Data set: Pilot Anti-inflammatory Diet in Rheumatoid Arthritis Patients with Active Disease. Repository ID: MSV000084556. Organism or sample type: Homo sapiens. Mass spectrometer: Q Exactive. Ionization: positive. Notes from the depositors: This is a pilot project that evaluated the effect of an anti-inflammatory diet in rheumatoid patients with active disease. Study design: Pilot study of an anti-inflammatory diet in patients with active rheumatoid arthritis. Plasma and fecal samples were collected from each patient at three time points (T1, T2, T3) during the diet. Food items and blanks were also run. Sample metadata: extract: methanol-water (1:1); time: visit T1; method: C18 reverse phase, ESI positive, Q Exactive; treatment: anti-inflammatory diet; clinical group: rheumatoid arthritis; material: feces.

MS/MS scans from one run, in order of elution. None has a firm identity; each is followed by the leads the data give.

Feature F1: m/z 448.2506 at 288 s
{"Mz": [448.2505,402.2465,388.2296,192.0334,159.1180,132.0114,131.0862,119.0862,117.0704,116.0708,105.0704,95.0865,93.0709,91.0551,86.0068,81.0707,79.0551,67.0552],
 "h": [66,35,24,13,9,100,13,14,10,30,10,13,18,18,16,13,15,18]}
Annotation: Neutral losses: CH2O2 to 402.2465, C2H4O2 to 388.2296. By mass alone: 131.0862 C10H11+, 119.0862 C9H11+, 117.0704 C9H9+, 116.0708 C5H10NO2+, 105.0704 C8H9+. No formula scored well. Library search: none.

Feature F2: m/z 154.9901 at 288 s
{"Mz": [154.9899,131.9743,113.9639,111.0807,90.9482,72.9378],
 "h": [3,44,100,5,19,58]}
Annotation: Likely inorganic or metal-containing ion.

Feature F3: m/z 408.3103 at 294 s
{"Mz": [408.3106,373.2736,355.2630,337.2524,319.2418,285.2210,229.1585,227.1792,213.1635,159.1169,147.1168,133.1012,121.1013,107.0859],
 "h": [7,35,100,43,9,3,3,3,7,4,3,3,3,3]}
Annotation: [M+NH4]+ of C24H38O4; a weak lead is 7alpha-hydroxy-3-oxo-5beta-cholan-24-oate, CC(CCC(=O)O)C1CCC2C3C(O)CC4CC(=O)CCC4(C)C3CCC12C or something close to it.
Peaks:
  408.3106 C24H42NO4+ (precursor)
  373.2736 C24H37O3+
  355.2630 C24H35O2+
  337.2524 C24H33O+
  319.2418 C24H31+
  213.1635 C16H21+
  159.1169 C12H15+
Ranked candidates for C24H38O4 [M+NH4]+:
  Apocholic acid, CC(CCC(=O)O)C1CCC2=C3CCC4CC(O)CCC4(C)C3CC(O)C21C, p=0.30
  7alpha-hydroxy-3-oxo-5beta-cholan-24-oate, CC(CCC(=O)O)C1CCC2C3C(O)CC4CC(=O)CCC4(C)C3CCC12C, p=0.12
  none of these, p=0.58

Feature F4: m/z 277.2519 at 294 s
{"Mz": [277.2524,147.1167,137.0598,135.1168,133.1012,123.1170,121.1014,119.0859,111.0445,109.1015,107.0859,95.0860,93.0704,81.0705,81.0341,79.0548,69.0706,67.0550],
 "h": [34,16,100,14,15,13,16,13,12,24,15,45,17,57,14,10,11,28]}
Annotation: The ion is C19H33O+.
Peaks:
  277.2524 C19H33O+ (precursor)
  147.1167 C11H15+
  135.1168 C10H15+
  133.1012 C10H13+
  123.1170 C9H15+
  121.1014 C9H13+
  119.0859 C9H11+
  109.1015 C8H13+
  107.0859 C8H11+
  95.0860 C7H11+
  93.0704 C7H9+
  81.0705 C6H9+
  81.0341 C5H5O+
  79.0548 C6H7+
  69.0706 C5H9+
  67.0550 C5H7+
Ranked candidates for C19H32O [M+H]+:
  5alpha-Androstan-3beta-ol, CC12CCCC1C1CCC3CC(O)CCC3(C)C1CC2, p=0.11
  none of these, p=0.89

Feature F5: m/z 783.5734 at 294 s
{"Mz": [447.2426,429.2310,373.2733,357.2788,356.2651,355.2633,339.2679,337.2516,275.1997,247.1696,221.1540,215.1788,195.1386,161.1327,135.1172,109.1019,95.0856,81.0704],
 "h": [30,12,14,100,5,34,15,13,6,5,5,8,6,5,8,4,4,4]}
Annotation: [M+H]+ of C48H78O8; a weak lead is CC(CCC(=O)O)C1CCC2C3C(O)CC4CC(OC(=O)CCC(C)C5CCC6C7C(O)CC8CC(O)CCC8(C)C7CC(O)C56C)CCC4(C)C3CCC12C or something close to it.
Peaks:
  373.2733 C24H37O3+
  357.2788 C24H37O2+
  355.2633 C24H35O2+
  339.2679 C24H35O+
  247.1696 C16H23O2+
  221.1540 C14H21O2+
  215.1788 C16H23+
  195.1386 C12H19O2+
  161.1327 C12H17+
  135.1172 C10H15+
  109.1019 C8H13+
  95.0856 C7H11+
  81.0704 C6H9+
Ranked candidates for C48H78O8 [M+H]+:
  CC(CCC(=O)O)C1CCC2C3C(O)CC4CC(OC(=O)CCC(C)C5CCC6C7C(O)CC8CC(O)CCC8(C)C7CC(O)C56C)CCC4(C)C3CCC12C, p=0.35
  CC(CCC(=O)OC1CCC2(C)C(C1)CC(O)C1C2CC(O)C2(C)C(C(C)CCC(=O)O)CCC12)C1CCC2C3CCC4CC(O)CCC4(C)C3CC(O)C12C, p=0.19
  CC(CCC(=O)OC(=O)CCC(C)C1CCC2C3C(O)CC4CC(O)CCC4(C)C3CC(O)C12C)C1CCC2C3C(O)CC4CC(O)CCC4(C)C3CCC12C, p=0.14
  CC(CCC(=O)OC1CCC2(C)C(C1)CC(O)C1C2CC(O)C2(C)C(C(C)CCC(=O)O)CCC12)C1CCC2C3C(O)CC4CC(O)CCC4(C)C3CCC12C, p=0.12
  none of these, p=0.20

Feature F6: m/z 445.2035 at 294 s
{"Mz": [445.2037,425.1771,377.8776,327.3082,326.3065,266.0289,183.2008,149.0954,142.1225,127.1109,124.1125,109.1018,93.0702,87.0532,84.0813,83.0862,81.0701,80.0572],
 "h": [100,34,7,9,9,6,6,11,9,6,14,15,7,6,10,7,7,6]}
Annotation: By mass alone: 142.1225 C8H16NO+, 124.1125 C8H14N+, 109.1018 C8H13+, 93.0702 C7H9+, 84.0813 C5H10N+, 83.0862 C6H11+, 81.0701 C6H9+. No formula scored well. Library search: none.

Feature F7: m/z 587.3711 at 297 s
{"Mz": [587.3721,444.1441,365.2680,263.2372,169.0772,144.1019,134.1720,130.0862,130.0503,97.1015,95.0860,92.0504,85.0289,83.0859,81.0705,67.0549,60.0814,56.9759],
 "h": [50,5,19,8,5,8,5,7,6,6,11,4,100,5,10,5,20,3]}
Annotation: By mass alone: 144.1019 C7H14NO2+, 130.0862 C6H12NO2+, 130.0503 C5H8NO3+, 97.1015 C7H13+, 95.0860 C7H11+, 85.0289 C4H5O2+, 83.0859 C6H11+, 81.0705 C6H9+, 60.0814 C3H10N+. No formula scored well. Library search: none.

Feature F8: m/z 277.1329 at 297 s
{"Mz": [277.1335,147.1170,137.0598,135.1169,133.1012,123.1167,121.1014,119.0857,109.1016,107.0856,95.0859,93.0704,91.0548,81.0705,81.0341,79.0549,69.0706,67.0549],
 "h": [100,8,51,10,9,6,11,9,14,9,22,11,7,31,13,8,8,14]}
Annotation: By mass alone: 147.1170 C11H15+, 135.1169 C10H15+, 133.1012 C10H13+, 123.1167 C9H15+, 121.1014 C9H13+, 119.0857 C9H11+, 109.1016 C8H13+, 107.0856 C8H11+, 95.0859 C7H11+, 93.0704 C7H9+, 91.0548 C7H7+, 81.0705 C6H9+, 81.0341 C5H5O+, 79.0549 C6H7+, 69.0706 C5H9+, 67.0549 C5H7+. Candidate ion formulas, none certain: C10H21N4O3S+ 0.30. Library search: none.

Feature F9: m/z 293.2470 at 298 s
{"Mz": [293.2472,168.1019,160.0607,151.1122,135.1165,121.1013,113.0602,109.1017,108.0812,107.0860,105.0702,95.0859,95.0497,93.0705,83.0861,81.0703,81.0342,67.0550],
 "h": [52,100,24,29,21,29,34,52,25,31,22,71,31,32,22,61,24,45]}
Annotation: The ion is C19H33O2+.
Peaks:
  293.2472 C19H33O2+ (precursor)
  151.1122 C10H15O+
  135.1165 C10H15+
  121.1013 C9H13+
  113.0602 C6H9O2+
  109.1017 C8H13+
  107.0860 C8H11+
  105.0702 C8H9+
  95.0859 C7H11+
  95.0497 C6H7O+
  93.0705 C7H9+
  83.0861 C6H11+
  81.0703 C6H9+
  81.0342 C5H5O+
  67.0550 C5H7+

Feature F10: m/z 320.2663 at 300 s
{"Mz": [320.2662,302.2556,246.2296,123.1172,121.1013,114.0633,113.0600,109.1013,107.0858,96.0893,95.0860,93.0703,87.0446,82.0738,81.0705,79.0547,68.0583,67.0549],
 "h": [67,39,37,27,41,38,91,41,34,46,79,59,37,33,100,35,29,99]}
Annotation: Tentative composition C21H35O2+. What was isolated is the M+1 isotope of that ion.

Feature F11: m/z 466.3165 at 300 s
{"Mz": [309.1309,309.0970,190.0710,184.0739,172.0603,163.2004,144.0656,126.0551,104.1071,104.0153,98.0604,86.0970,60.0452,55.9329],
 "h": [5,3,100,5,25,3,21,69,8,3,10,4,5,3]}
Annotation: Candidate ion formulas, none certain: C26H44NO6+ 0.79. Under C26H44NO6+: fragments: 190.0710 C7H12NO5+, 172.0603 C7H10NO4+, 144.0656 C6H10NO3+, 126.0551 C6H8NO2+, 104.1071 C5H14NO+, 98.0604 C5H8NO+, 60.0452 C2H6NO+. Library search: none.

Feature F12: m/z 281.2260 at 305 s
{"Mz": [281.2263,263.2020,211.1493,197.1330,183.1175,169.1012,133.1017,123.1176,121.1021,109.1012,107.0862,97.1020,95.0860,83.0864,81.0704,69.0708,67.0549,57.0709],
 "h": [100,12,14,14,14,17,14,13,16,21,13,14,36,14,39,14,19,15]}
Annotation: Tentative composition C21H29+.
Peaks:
  281.2263 C21H29+ (precursor)
  211.1493 C16H19+
  197.1330 C15H17+
  183.1175 C14H15+
  169.1012 C13H13+
  133.1017 C10H13+
  123.1176 C9H15+
  121.1021 C9H13+
  109.1012 C8H13+
  107.0862 C8H11+
  97.1020 C7H13+
  95.0860 C7H11+
  83.0864 C6H11+
  81.0704 C6H9+
  69.0708 C5H9+
  67.0549 C5H7+
  57.0709 C4H9+

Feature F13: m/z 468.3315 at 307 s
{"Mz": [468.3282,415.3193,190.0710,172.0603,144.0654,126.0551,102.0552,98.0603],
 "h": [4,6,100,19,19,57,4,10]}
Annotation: By mass alone: 144.0654 C6H10NO3+, 126.0551 C6H8NO2+, 98.0603 C5H8NO+. No formula scored well. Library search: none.

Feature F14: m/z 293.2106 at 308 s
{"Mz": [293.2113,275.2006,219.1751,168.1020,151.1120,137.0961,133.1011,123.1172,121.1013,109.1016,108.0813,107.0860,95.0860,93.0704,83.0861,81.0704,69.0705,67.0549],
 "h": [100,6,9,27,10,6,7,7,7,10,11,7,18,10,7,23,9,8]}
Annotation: The ion is C18H29O3+.
Peaks:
  293.2113 C18H29O3+ (precursor)
  275.2006 C18H27O2+
  219.1751 C15H23O+
  151.1120 C10H15O+
  137.0961 C9H13O+
  133.1011 C10H13+
  123.1172 C9H15+
  121.1013 C9H13+
  109.1016 C8H13+
  107.0860 C8H11+
  95.0860 C7H11+
  93.0704 C7H9+
  83.0861 C6H11+
  81.0704 C6H9+
  69.0705 C5H9+
  67.0549 C5H7+

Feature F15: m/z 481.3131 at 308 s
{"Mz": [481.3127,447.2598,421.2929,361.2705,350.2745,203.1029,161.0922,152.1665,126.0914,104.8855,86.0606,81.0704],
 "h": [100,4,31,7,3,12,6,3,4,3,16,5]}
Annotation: Neutral losses: C2H4O2 to 421.2929. By mass alone: 161.0922 C6H13N2O3+, 126.0914 C7H12NO+, 86.0606 C4H8NO+, 81.0704 C6H9+. Candidate ion formulas, none certain: C23H41N6O5+ 0.14. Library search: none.

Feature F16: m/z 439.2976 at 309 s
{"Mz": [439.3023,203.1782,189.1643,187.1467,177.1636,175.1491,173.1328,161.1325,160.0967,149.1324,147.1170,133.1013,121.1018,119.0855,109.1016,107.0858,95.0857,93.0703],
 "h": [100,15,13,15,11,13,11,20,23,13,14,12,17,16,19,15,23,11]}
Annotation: By mass alone: 173.1328 C13H17+, 161.1325 C12H17+, 149.1324 C11H17+, 147.1170 C11H15+, 133.1013 C10H13+, 121.1018 C9H13+, 119.0855 C9H11+, 109.1016 C8H13+, 107.0858 C8H11+, 95.0857 C7H11+, 93.0703 C7H9+. No formula scored well. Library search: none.

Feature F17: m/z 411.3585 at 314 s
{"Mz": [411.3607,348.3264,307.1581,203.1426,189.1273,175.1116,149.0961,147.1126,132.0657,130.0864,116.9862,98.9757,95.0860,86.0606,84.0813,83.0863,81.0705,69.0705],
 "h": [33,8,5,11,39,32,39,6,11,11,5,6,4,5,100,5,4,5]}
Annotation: Tentative composition C24H47N2O3+. A better scan would help confirm this.
Peaks:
  411.3607 C24H47N2O3+ (precursor)
  348.3264 C23H42NO+
  203.1426 C14H19O+
  189.1273 C13H17O+
  175.1116 C12H15O+
  149.0961 C10H13O+
  147.1126 C6H15N2O2+
  132.0657 C5H10NO3+
  130.0864 C6H12NO2+
  86.0606 C4H8NO+
  84.0813 C5H10N+
  83.0863 C6H11+
  81.0705 C6H9+
  69.0705 C5H9+

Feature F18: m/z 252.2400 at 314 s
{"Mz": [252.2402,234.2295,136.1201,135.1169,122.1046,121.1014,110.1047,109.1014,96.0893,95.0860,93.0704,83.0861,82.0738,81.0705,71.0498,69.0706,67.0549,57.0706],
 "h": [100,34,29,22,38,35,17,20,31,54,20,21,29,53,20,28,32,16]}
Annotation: Neutral losses: H2O to 234.2295. No formula scored well. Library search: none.

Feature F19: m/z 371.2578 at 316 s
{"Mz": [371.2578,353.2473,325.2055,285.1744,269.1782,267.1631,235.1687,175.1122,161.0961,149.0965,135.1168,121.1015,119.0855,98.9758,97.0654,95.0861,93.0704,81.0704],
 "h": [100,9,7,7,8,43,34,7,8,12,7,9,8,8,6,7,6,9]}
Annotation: The ion is C24H35O3+. Likely class: Steroids and steroid derivatives.
Peaks:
  371.2578 C24H35O3+ (precursor)
  353.2473 C24H33O2+
  235.1687 C15H23O2+
  175.1122 C12H15O+
  161.0961 C11H13O+
  149.0965 C10H13O+
  135.1168 C10H15+
  121.1015 C9H13+
  119.0855 C9H11+
  97.0654 C6H9O+
  95.0861 C7H11+
  93.0704 C7H9+
  81.0704 C6H9+

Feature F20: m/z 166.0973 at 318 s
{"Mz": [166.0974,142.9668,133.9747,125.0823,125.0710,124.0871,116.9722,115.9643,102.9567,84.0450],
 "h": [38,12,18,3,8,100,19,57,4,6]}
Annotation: The ion is C8H12N3O+. A better scan would help confirm this.

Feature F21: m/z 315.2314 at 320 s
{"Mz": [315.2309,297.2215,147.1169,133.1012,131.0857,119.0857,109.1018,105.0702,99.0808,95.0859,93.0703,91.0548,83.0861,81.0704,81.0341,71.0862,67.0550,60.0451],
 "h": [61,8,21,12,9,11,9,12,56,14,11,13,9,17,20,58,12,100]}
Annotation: The ion is C21H31O2+.
Peaks:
  315.2309 C21H31O2+ (precursor)
  297.2215 C21H29O+
  147.1169 C11H15+
  133.1012 C10H13+
  131.0857 C10H11+
  119.0857 C9H11+
  109.1018 C8H13+
  105.0702 C8H9+
  99.0808 C6H11O+
  95.0859 C7H11+
  93.0703 C7H9+
  91.0548 C7H7+
  83.0861 C6H11+
  81.0704 C6H9+
  81.0341 C5H5O+
  71.0862 C5H11+
  67.0550 C5H7+

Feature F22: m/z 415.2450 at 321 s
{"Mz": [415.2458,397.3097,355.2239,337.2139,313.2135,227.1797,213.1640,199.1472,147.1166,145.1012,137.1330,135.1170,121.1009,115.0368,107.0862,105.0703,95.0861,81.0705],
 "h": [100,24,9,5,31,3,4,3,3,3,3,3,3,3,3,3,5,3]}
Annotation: C23H36NaO5+; most likely C23H36O5 as [M+Na]+. No structure assigned.
Peaks:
  415.2458 C23H36NaO5+ (precursor)
  355.2239 C21H32NaO3+
  337.2139 C21H30NaO2+
  313.2135 C19H30NaO2+
  227.1797 C17H23+
  213.1640 C16H21+
  147.1166 C11H15+
  145.1012 C11H13+
  137.1330 C10H17+
  135.1170 C10H15+
  121.1009 C9H13+
  115.0368 C3H8NaO3+
  107.0862 C8H11+
  105.0703 C8H9+
  95.0861 C7H11+
  81.0705 C6H9+

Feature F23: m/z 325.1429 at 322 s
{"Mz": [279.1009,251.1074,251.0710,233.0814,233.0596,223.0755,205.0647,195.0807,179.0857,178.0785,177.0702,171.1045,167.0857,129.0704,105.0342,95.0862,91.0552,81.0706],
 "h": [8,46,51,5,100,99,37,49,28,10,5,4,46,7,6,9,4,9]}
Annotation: C20H21O4+; most likely C20H20O4 as [M+H]+. No structure assigned.
Peaks:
  279.1009 C18H15O3+
  251.1074 C17H15O2+
  251.0710 C16H11O3+
  233.0814 C13H13O4+
  223.0755 C15H11O2+
  205.0647 C15H9O+
  195.0807 C14H11O+
  179.0857 C14H11+
  178.0785 C14H10+•
  177.0702 C14H9+
  167.0857 C13H11+
  129.0704 C10H9+
  105.0342 C7H5O+
  95.0862 C7H11+
  91.0552 C7H7+
  81.0706 C6H9+
Ranked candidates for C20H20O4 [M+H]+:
  diethyl (E)-2,3-diphenylbut-2-enedioate, CCOC(=O)C(=C(C(=O)OCC)c1ccccc1)c1ccccc1, p=0.34
  none of these, p=0.66

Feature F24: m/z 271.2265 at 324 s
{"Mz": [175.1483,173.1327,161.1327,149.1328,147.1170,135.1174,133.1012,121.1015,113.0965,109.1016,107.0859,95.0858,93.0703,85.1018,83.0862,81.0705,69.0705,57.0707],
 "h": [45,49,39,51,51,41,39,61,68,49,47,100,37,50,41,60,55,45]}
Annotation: C16H31O3+; most likely C16H30O3 as [M+H]+. No structure assigned.
Peaks:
  175.1483 C13H19+
  173.1327 C13H17+
  149.1328 C11H17+
  147.1170 C11H15+
  135.1174 C10H15+
  133.1012 C10H13+
  121.1015 C9H13+
  113.0965 C7H13O+
  109.1016 C8H13+
  107.0859 C8H11+
  95.0858 C7H11+
  93.0703 C7H9+
  85.1018 C6H13+
  83.0862 C6H11+
  81.0705 C6H9+
  69.0705 C5H9+
  57.0707 C4H9+

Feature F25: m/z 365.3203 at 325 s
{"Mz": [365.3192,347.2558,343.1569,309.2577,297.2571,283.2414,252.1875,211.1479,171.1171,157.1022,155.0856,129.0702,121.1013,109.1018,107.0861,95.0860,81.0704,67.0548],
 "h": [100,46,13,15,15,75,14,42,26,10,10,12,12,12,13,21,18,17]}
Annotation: Tentative composition C27H41+. This spectrum alone may not be enough to confirm it.
Peaks:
  365.3192 C27H41+ (precursor)
  309.2577 C23H33+
  297.2571 C22H33+
  283.2414 C21H31+
  252.1875 C19H24+•
  211.1479 C16H19+
  171.1171 C13H15+
  157.1022 C12H13+
  155.0856 C12H11+
  129.0702 C10H9+
  121.1013 C9H13+
  109.1018 C8H13+
  107.0861 C8H11+
  95.0860 C7H11+
  81.0704 C6H9+
  67.0548 C5H7+
Ranked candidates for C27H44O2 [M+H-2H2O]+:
  CC(C)CC=CC(C)C1C(O)CC2C3CC=C4CC(O)CCC4(C)C3CCC21C, p=0.14
  CC(C)=CCC(O)C(C)C1CCC2C3CC=C4CC(O)CCC4(C)C3CCC12C, p=0.03
  none of these, p=0.83
